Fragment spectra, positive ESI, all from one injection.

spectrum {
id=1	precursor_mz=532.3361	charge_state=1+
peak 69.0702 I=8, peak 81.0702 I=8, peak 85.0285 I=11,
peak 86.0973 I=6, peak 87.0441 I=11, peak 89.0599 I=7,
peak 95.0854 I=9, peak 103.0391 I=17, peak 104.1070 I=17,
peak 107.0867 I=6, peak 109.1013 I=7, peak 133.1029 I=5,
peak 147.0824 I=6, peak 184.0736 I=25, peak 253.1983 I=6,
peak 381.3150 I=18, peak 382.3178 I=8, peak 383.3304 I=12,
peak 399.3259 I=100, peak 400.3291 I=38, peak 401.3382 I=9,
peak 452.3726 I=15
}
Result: Losses from the precursor: HPO3 to 452.3726. By mass alone: 109.1013 C8H13+, 107.0867 C8H11+, 104.1070 C5H14NO+, 103.0391 C4H7O3+, 95.0854 C7H11+, 89.0599 C4H9O2+, 87.0441 C4H7O2+, 86.0973 C5H12N+, 85.0285 C4H5O2+, 81.0702 C6H9+, 69.0702 C5H9+. Observed at 274 s.

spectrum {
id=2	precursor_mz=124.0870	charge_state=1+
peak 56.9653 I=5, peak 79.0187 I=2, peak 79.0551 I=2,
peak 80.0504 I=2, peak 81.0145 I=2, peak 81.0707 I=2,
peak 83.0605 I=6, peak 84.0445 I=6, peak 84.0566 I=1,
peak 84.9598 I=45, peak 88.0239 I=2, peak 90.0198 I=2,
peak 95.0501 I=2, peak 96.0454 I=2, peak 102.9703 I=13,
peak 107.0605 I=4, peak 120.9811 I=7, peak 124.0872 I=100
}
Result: Ion formula probably C6H10N3+. This spectrum alone may not be enough to confirm it. Observed at 276 s.

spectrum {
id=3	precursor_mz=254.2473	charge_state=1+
peak 55.0547 I=6 <C4H7+ loss of C12H25NO>, peak 56.0500 I=10 <C3H6N+ loss of C13H26O>, peak 57.0703 I=7 <C4H9+ loss of C12H23NO>,
peak 67.0547 I=8 <C5H7+ loss of C11H25NO>, peak 69.0702 I=12 <C5H9+ loss of C11H23NO>, peak 71.0863 I=4 <C5H11+ loss of C11H21NO>,
peak 79.0550 I=5 <C6H7+ loss of C10H25NO>, peak 81.0700 I=12 <C6H9+ loss of C10H23NO>, peak 83.0856 I=10 <C6H11+ loss of C10H21NO>,
peak 93.0698 I=7 <C7H9+ loss of C9H23NO>, peak 95.0855 I=12 <C7H11+ loss of C9H21NO>, peak 97.1013 I=5 <C7H13+ loss of C9H19NO>,
peak 107.0854 I=6 <C8H11+ loss of C8H21NO>, peak 109.1012 I=9 <C8H13+ loss of C8H19NO>, peak 121.1015 I=6 <C9H13+ loss of C7H19NO>,
peak 215.1192 I=5, peak 224.1248 I=14, peak 224.2371 I=16 <C15H30N+ loss of CH2O>,
peak 233.1341 I=4, peak 236.2372 I=11 <C16H30N+ loss of H2O>, peak 237.1890 I=4,
peak 254.2476 I=100 <C16H32NO+ (precursor)>
}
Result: Ion formula probably C16H32NO+. Estimated probability 0.78. Observed at 276 s.

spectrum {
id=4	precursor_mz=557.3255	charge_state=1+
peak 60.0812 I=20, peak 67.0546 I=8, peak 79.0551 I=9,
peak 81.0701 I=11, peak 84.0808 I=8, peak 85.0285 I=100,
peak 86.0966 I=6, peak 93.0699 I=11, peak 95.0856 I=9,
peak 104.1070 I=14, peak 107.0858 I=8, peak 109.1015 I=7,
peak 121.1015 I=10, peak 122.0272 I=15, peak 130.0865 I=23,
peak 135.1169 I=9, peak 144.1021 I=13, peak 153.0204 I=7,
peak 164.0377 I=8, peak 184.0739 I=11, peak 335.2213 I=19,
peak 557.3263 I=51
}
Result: By mass alone: 135.1169 C10H15+, 121.1015 C9H13+, 109.1015 C8H13+, 107.0858 C8H11+, 104.1070 C5H14NO+, 95.0856 C7H11+, 93.0699 C7H9+, 86.0966 C5H12N+, 85.0285 C4H5O2+, 84.0808 C5H10N+, 81.0701 C6H9+, 79.0551 C6H7+, 67.0546 C5H7+, 60.0812 C3H10N+. Observed at 276 s.

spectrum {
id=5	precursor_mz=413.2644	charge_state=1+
peak 81.0700 I=5 <C6H9+>, peak 95.0855 I=7 <C7H11+>, peak 97.1012 I=4 <C7H13+>,
peak 105.0700 I=4 <C8H9+>, peak 107.0855 I=8 <C8H11+>, peak 109.1012 I=5 <C8H13+>,
peak 119.0857 I=6 <C9H11+>, peak 121.1015 I=5 <C9H13+>, peak 133.1013 I=6 <C10H13+>,
peak 135.1171 I=4 <C10H15+>, peak 145.1013 I=8 <C11H13+>, peak 147.1170 I=8 <C11H15+>,
peak 159.1169 I=9 <C12H15+>, peak 161.1323 I=5 <C12H17+>, peak 173.1326 I=4 <C13H17+>,
peak 213.1643 I=5 <C16H21+>, peak 255.2099 I=4, peak 289.2157 I=6,
peak 303.2307 I=5, peak 395.2949 I=3, peak 397.3104 I=25,
peak 413.2659 I=100 <C24H38NaO4+ (precursor)>
}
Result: Ion formula C24H38NaO4+; adduct and structure open. Likely class: Steroids and steroid derivatives. Estimated probability 0.97. Observed at 278 s.

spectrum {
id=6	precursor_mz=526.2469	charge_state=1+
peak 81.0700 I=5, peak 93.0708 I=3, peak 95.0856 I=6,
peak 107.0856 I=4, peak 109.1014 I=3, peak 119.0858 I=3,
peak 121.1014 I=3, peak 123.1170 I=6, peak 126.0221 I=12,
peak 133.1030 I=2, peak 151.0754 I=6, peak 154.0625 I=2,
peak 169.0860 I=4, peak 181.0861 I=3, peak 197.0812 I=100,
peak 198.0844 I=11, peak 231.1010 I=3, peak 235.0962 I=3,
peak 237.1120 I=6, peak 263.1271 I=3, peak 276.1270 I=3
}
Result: By mass alone: 123.1170 C9H15+, 95.0856 C7H11+, 81.0700 C6H9+. Observed at 278 s.

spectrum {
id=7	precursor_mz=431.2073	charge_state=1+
peak 69.0337 I=3, peak 81.0336 I=3, peak 83.0492 I=2,
peak 107.0854 I=3, peak 109.1016 I=2, peak 111.0441 I=4,
peak 129.0548 I=4, peak 133.0650 I=100 <C9H9O+>, peak 134.0683 I=11,
peak 137.0461 I=18, peak 297.1324 I=4, peak 413.3058 I=3,
peak 415.2779 I=3
}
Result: Ion formula probably C24H31O7+. A better scan would help confirm this. Estimated probability 0.76. Observed at 279 s.

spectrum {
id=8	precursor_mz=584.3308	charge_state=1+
peak 60.0812 I=4 <C3H10N+>, peak 86.0965 I=18 <C5H12N+>, peak 104.1070 I=45 <C5H14NO+>,
peak 105.1114 I=2, peak 124.9999 I=5 <C2H6O4P+>, peak 184.0735 I=100 <C5H15NO4P+>,
peak 185.0771 I=5, peak 566.3379 I=5
}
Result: A weak lead: LPC 22:6;O, C30H50NO8P, [M+H]+. Estimated probability 0.58. Observed at 280 s.

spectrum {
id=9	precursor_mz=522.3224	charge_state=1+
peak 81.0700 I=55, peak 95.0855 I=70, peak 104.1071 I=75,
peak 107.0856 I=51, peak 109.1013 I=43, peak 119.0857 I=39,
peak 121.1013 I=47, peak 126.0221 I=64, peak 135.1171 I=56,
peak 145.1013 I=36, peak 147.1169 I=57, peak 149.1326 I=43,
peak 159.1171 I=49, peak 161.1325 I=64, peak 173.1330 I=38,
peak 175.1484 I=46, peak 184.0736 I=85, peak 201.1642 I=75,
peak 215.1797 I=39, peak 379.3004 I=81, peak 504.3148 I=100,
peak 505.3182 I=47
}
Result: Losses from the precursor: H2O to 504.3148. Candidate ion formulas, none certain: C32H44NO5+ (95% of fragment height); C29H48NO5S+ (96% of fragment height); C27H49NNaO5S+ (100% of fragment height). If C32H44NO5+: assigned ions: 504.3148 C32H42NO4+, 379.3004 C27H39O+, 215.1797 C16H23+, 201.1642 C15H21+, 175.1484 C13H19+, 173.1330 C13H17+, 161.1325 C12H17+, 159.1171 C12H15+, 149.1326 C11H17+, 147.1169 C11H15+, 145.1013 C11H13+, 135.1171 C10H15+, 121.1013 C9H13+, 119.0857 C9H11+, 109.1013 C8H13+, 107.0856 C8H11+, 104.1071 C5H14NO+, 95.0855 C7H11+, 81.0700 C6H9+. Observed at 281 s.

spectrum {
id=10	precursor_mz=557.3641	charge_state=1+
peak 81.0699 I=13 <C6H9+>, peak 95.0855 I=13 <C7H11+>, peak 104.1069 I=17 <C5H14NO+>,
peak 107.0855 I=12 <C8H11+>, peak 109.1012 I=13 <C8H13+>, peak 126.0221 I=14 <C2H8NO3S+>,
peak 135.1169 I=17 <C10H15+>, peak 147.1171 I=19 <C11H15+>, peak 149.1327 I=13 <C11H17+>,
peak 159.1167 I=13 <C12H15+>, peak 161.1324 I=19 <C12H17+>, peak 166.0862 I=14 <C9H12NO2+>,
peak 175.1483 I=18 <C13H19+>, peak 184.0738 I=20 <C9H12O4+•>, peak 201.1639 I=28 <C15H21+>,
peak 351.3042 I=12 <C26H39+>, peak 375.2501 I=15 <C18H35N2O6+ loss of C11H18S>, peak 379.3000 I=33,
peak 499.2436 I=11, peak 504.3146 I=100 <C29H46NO4S+ loss of 2 H2O + NH3>, peak 505.3184 I=37,
peak 506.3250 I=18
}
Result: C29H53N2O6S+; most likely C29H49NO6S as [M+NH4]+. No structure assigned. Likely class: Steroids and steroid derivatives. Estimated probability 0.79. Observed at 281 s.

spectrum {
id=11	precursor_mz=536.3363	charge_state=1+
peak 60.0813 I=3, peak 86.0965 I=12 <C5H12N+>, peak 104.1070 I=32 <C5H14NO+>,
peak 125.0000 I=4 <C2H6O4P+>, peak 184.0736 I=100 <C5H15NO4P+>, peak 185.0771 I=5,
peak 520.3408 I=5, peak 536.3363 I=4 <C26H51NO8P+ (precursor)>
}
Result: A weak lead: LPC 18:2;O, C26H50NO8P, [M+H]+. Estimated probability 0.94. Observed at 281 s.

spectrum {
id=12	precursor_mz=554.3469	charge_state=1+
peak 60.0812 I=2, peak 86.0965 I=10 <C5H12N+>, peak 104.1070 I=17 <C5H14NO+>,
peak 120.0809 I=3, peak 124.9999 I=4, peak 166.0864 I=6 <C9H12NO2+>,
peak 184.0736 I=100 <C5H15NO4P+>, peak 185.0775 I=6, peak 337.2516 I=2,
peak 554.3474 I=2 <C26H53NO9P+ (precursor)>
}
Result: A weak lead: PC 18:0;O, C26H52NO9P, [M+H]+. Estimated probability 0.90. Observed at 282 s.

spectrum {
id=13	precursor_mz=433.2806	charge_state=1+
peak 60.0448 I=28 <C2H6NO+>, peak 81.0700 I=11 <C6H9+>, peak 93.0699 I=5 <C7H9+>,
peak 95.0856 I=10 <C7H11+>, peak 107.0857 I=8 <C8H11+>, peak 109.1012 I=10 <C8H13+>,
peak 119.0858 I=10 <C9H11+>, peak 121.1013 I=8 <C9H13+>, peak 133.1014 I=6 <C10H13+>,
peak 135.1170 I=8 <C10H15+>, peak 137.0461 I=100 <C5H5N4O+>, peak 138.0504 I=6,
peak 145.1030 I=5, peak 147.1171 I=7 <C11H15+>, peak 161.1327 I=7 <C12H17+>,
peak 215.1802 I=6 <C16H23+>, peak 357.2786 I=48 <C22H35N3O+•>, peak 358.2833 I=6,
peak 415.2776 I=22, peak 415.3251 I=6, peak 416.2806 I=8,
peak 433.2831 I=10 <C23H37N4O4+ (precursor)>
}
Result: Ion formula probably C23H37N4O4+. Estimated probability 0.70. Observed at 283 s.

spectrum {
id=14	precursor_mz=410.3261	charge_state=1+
peak 81.0700 I=14 <C6H9+>, peak 93.0701 I=7 <C7H9+>, peak 95.0854 I=14 <C7H11+>,
peak 107.0856 I=8 <C8H11+>, peak 109.1013 I=11 <C8H13+>, peak 121.1013 I=10 <C9H13+>,
peak 133.1015 I=8 <C10H13+>, peak 135.1170 I=12 <C10H15+>, peak 147.1171 I=11 <C11H15+>,
peak 149.1326 I=10 <C11H17+>, peak 155.0104 I=24, peak 161.1323 I=11 <C12H17+>,
peak 175.1481 I=10 <C13H19+>, peak 189.1639 I=8 <C14H21+>, peak 195.1413 I=7,
peak 201.1639 I=8 <C15H21+>, peak 215.1828 I=9, peak 243.2103 I=7,
peak 261.1842 I=7, peak 339.2686 I=8 <C24H35O+ loss of H9NO3>, peak 357.2787 I=100 <C24H37O2+ loss of 2 H2O + NH3>,
peak 358.2822 I=34
}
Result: Likely ChenoDeoxyCholic acid, CC(CCC(=O)O)C1CCC2C3C(O)CC4CC(O)CCC4(C)C3CCC12C or a close isomer (C24H40O4, [M+NH4]+). Likely class: Steroids and steroid derivatives. Estimated probability 0.83. Observed at 283 s.
Possible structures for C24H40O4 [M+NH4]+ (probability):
- Deoxycholic acid, CC(CCC(=O)O)C1CCC2C3CCC4CC(O)CCC4(C)C3CC(O)C12C, p=0.20
- Hyodeoxycholic acid, CC(CCC(=O)O)C1CCC2C3CC(O)C4CC(O)CCC4(C)C3CCC12C, p=0.15
- ChenoDeoxyCholic acid, CC(CCC(=O)O)C1CCC2C3C(O)CC4CC(O)CCC4(C)C3CCC12C, p=0.11
- CC(CCC(=O)O)C1CCC2C3CCC4CC(O)CCC4(C)C3C(O)CC12C, p=0.07
- 1beta,3alpha-Dihydroxy-5beta-cholan-24-oic Acid, CC(CCC(=O)O)C1CCC2C3CCC4CC(O)CC(O)C4(C)C3CCC12C, p=0.04
- none of these, p=0.43

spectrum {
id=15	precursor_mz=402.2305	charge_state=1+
peak 67.0545 I=21 <C5H7+>, peak 79.0544 I=10 <C6H7+>, peak 81.0700 I=26 <C6H9+>,
peak 83.0857 I=9 <C6H11+>, peak 93.0699 I=19 <C7H9+>, peak 95.0855 I=20 <C7H11+>,
peak 107.0856 I=15 <C8H11+>, peak 109.1014 I=12 <C8H13+>, peak 119.0857 I=8 <C9H11+>,
peak 121.1013 I=30 <C9H13+>, peak 126.0221 I=66 <C2H8NO3S+>, peak 133.1014 I=9 <C10H13+>,
peak 135.1170 I=25 <C10H15+>, peak 145.1015 I=8 <C11H13+>, peak 147.1171 I=8 <C11H15+>,
peak 149.1326 I=12 <C11H17+>, peak 159.1166 I=8 <C12H15+>, peak 249.2206 I=9 <C17H29O+ loss of C3H7NO4S>,
peak 259.2051 I=8 <C18H27O+ loss of C2H9NO4S>, peak 277.2156 I=100 <C18H29O2+ loss of C2H7NO3S>, peak 278.2190 I=24,
peak 402.2313 I=18 <C20H36NO5S+ (precursor)>
}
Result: A weak lead: FA 18:3;O amide of taurine, C20H35NO5S, [M+H]+. Estimated probability 0.62. Observed at 284 s.

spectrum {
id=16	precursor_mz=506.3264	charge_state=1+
peak 81.0700 I=44 <C6H9+>, peak 95.0856 I=59 <C7H11+>, peak 97.1011 I=23 <C7H13+>,
peak 107.0856 I=45 <C8H11+>, peak 109.1013 I=45 <C8H13+>, peak 119.0856 I=24 <C9H11+>,
peak 121.1013 I=43 <C9H13+>, peak 126.0221 I=93 <C2H8NO3S+>, peak 133.1015 I=34 <C10H13+>,
peak 135.1170 I=45 <C10H15+>, peak 147.1170 I=51 <C11H15+>, peak 149.1325 I=34 <C11H17+>,
peak 159.1169 I=32 <C12H15+>, peak 161.1324 I=48 <C12H17+>, peak 173.1328 I=24 <C13H17+>,
peak 175.1484 I=47 <C13H19+>, peak 189.1639 I=24 <C14H21+>, peak 201.1638 I=70 <C15H21+>,
peak 215.1793 I=50 <C16H23+>, peak 243.2108 I=24 <C18H27+>, peak 381.3160 I=33,
peak 506.3305 I=100 <C29H48NO4S+ (precursor)>
}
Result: Tentatively 3alpha,7alpha-dihydroxy-5beta-cholestan-26-oyl taurine, CC(CCCC(C)C1CCC2C3C(O)CC4CC(O)CCC4(C)C3CCC12C)C(=O)NCCS(=O)(=O)O or a related isomer (C29H51NO6S, [M+H-2H2O]+). Likely class: Steroids and steroid derivatives. Estimated probability 0.51. Observed at 286 s.
Possible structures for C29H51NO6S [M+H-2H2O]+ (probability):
- 3alpha,7alpha-dihydroxy-5beta-cholestan-26-oyl taurine, CC(CCCC(C)C1CCC2C3C(O)CC4CC(O)CCC4(C)C3CCC12C)C(=O)NCCS(=O)(=O)O, p=0.22
- none of these, p=0.78

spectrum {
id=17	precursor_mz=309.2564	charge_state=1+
peak 81.0700 I=5 <C6H9+>, peak 93.0699 I=4 <C7H9+>, peak 95.0855 I=5 <C7H11+>,
peak 105.0698 I=3 <C8H9+>, peak 107.0855 I=6 <C8H11+>, peak 109.1014 I=4 <C8H13+>,
peak 119.0856 I=3 <C9H11+ loss of C14H22>, peak 121.1013 I=4 <C9H13+ loss of C14H20>, peak 133.1013 I=3 <C10H13+ loss of C13H20>,
peak 145.1013 I=44 <C11H13+ loss of C12H20>, peak 146.1046 I=7, peak 147.1170 I=7 <C11H15+ loss of C12H18>,
peak 149.1326 I=16 <C11H17+ loss of C12H16>, peak 159.1168 I=5 <C12H15+ loss of C11H18>, peak 161.1324 I=7 <C12H17+ loss of C11H16>,
peak 187.1482 I=2 <C14H19+ loss of C9H14>, peak 199.1484 I=8 <C15H19+ loss of C8H14>, peak 201.1640 I=9 <C15H21+ loss of C8H12>,
peak 213.1639 I=6 <C16H21+ loss of C7H12>, peak 215.1795 I=8 <C16H23+ loss of C7H10>, peak 227.1792 I=7 <C17H23+ loss of C6H10>,
peak 309.2568 I=100 <C23H33+ (precursor)>
}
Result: Ion formula probably C23H33+. May be an in-source fragment. Estimated probability 0.89. Observed at 288 s.

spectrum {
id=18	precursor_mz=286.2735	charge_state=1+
peak 55.0547 I=5 <C4H7+>, peak 56.0500 I=11 <C3H6N+>, peak 57.0704 I=6 <C4H9+>,
peak 67.0545 I=7 <C5H7+>, peak 69.0701 I=9 <C5H9+>, peak 79.0545 I=5 <C6H7+>,
peak 81.0700 I=10 <C6H9+>, peak 83.0856 I=8 <C6H11+>, peak 93.0699 I=6 <C7H9+ loss of C10H27NO2>,
peak 95.0856 I=11 <C7H11+ loss of C10H25NO2>, peak 97.1012 I=5 <C7H13+ loss of C10H23NO2>, peak 107.0855 I=4 <C8H11+ loss of C9H25NO2>,
peak 109.1013 I=7 <C8H13+ loss of C9H23NO2>, peak 121.1013 I=5 <C9H13+ loss of C8H23NO2>, peak 224.1249 I=5,
peak 227.2006 I=27 <C14H27O2+ loss of C3H9N>, peak 228.2037 I=5, peak 238.2529 I=17 <C16H32N+ loss of CH4O2>,
peak 250.2526 I=11 <C17H32N+ loss of 2 H2O>, peak 268.2631 I=100 <C17H34NO+ loss of H2O>, peak 269.2664 I=25,
peak 286.2741 I=7 <C17H36NO2+ (precursor)>
}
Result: Tentatively 1-aminoheptadec-3-ene-1,2-diol, CCCCCCCCCCCCCC=CC(O)C(N)O or a related isomer (C17H35NO2, [M+H]+). Estimated probability 0.50. Observed at 290 s.

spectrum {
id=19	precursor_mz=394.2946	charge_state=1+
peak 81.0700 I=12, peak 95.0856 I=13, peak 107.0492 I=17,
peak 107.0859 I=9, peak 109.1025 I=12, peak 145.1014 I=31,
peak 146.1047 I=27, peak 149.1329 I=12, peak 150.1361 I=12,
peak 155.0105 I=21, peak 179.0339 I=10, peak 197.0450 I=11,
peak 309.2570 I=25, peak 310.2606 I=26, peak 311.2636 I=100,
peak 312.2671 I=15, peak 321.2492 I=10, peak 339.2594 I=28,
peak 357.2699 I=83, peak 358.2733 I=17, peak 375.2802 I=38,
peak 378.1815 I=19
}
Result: Ion formula C23H40NO4+; adduct and structure open. A better scan would help confirm this. Observed at 290 s.

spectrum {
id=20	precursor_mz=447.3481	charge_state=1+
peak 59.0608 I=47, peak 69.0344 I=5 <C4H5O+>, peak 81.0700 I=8 <C6H9+>,
peak 95.0858 I=8 <C7H11+>, peak 107.0867 I=8 <C8H11+>, peak 109.1015 I=7 <C8H13+>,
peak 119.0871 I=5, peak 129.0563 I=6, peak 133.0650 I=100 <C9H9O+>,
peak 134.0682 I=9, peak 135.1186 I=4, peak 145.1031 I=7,
peak 147.1167 I=10 <C11H15+>, peak 151.0753 I=10 <C9H11O2+>, peak 184.0761 I=5,
peak 279.1223 I=9, peak 297.1324 I=9, peak 325.2519 I=12,
peak 371.2579 I=14, peak 372.2693 I=4, peak 395.3021 I=6,
peak 413.3055 I=11 <C27H41O3+ loss of CH6O>
}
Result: Ion formula probably C28H47O4+. A better scan would help confirm this. Estimated probability 0.79. Observed at 290 s.

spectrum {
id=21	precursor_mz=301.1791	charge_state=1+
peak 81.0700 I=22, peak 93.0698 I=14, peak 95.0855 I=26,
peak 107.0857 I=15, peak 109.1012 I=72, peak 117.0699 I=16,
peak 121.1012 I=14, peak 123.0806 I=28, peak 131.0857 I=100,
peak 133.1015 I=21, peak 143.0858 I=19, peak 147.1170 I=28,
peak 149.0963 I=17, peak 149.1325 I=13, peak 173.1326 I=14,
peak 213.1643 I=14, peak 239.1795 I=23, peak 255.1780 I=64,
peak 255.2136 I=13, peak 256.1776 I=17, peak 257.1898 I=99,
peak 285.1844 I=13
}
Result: Losses from the precursor: CO2 to 257.1898. Candidate ion formulas, none certain: C19H25O3+ (89% of fragment height). If C19H25O3+: fragments: 257.1898 C18H25O+, 239.1795 C18H23+, 213.1643 C16H21+, 173.1326 C13H17+, 149.1325 C11H17+, 149.0963 C10H13O+, 147.1170 C11H15+, 143.0858 C11H11+, 133.1015 C10H13+, 131.0857 C10H11+, 123.0806 C8H11O+, 121.1012 C9H13+, 117.0699 C9H9+, 109.1012 C8H13+, 107.0857 C8H11+, 95.0855 C7H11+, 93.0698 C7H9+, 81.0700 C6H9+. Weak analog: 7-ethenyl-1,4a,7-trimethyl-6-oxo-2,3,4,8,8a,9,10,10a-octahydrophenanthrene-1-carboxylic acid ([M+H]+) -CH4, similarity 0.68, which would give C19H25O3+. Observed at 291 s.

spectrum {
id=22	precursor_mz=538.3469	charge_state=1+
peak 60.0811 I=4 <C3H10N+>, peak 67.0550 I=2, peak 81.0700 I=3,
peak 86.0965 I=15 <C5H12N+>, peak 95.0866 I=4, peak 104.1070 I=68 <C5H14NO+>,
peak 105.1104 I=4, peak 107.0866 I=2, peak 109.1023 I=3,
peak 119.0870 I=4, peak 121.1026 I=2, peak 124.0873 I=8,
peak 124.9998 I=6 <C2H6O4P+>, peak 125.0719 I=3, peak 125.0837 I=3,
peak 126.0235 I=3, peak 147.1184 I=2, peak 184.0735 I=100 <C5H15NO4P+>,
peak 185.0768 I=6, peak 520.3425 I=4 <C26H51NO7P+ loss of H2O>, peak 521.3549 I=2,
peak 538.3506 I=9 <C26H53NO8P+ (precursor)>
}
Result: Probably LPC 18:1;O, C26H52NO8P, as [M+H]+. Estimated probability 0.89. Observed at 292 s.

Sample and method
Organism: Mus musculus
MS platform: Q-Exactive
Preparation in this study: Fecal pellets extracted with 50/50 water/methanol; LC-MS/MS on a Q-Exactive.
Material: feces
Treatment: intermittent hypoxia (IHH)
Medium: high-fat diet
Genotype: LDLR knockout
Time: collection 12
Latitude and longitude as deposited: 32.84 N, 117.26 W
Setting: In chamber
Cage: 2
Extract: 50/50 water/methanol
Dose: 8 weeks
Title: Mouse Fecal Metabolites
